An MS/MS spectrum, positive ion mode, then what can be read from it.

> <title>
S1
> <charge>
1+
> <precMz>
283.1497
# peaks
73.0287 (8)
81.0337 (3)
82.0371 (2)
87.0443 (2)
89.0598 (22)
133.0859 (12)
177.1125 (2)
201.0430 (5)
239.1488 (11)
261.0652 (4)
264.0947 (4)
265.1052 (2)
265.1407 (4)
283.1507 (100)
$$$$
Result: Best ion formula, uncertain: C13H24NaO5+. A better scan would help confirm this. (p = 0.72). Eluted at 1.7 min.

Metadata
Source: Homo sapiens
Mass spectrometer: Q Exactive
Material: oral cavity swab
Extract: ethanol-water (9:1)
Time: day 1
Method: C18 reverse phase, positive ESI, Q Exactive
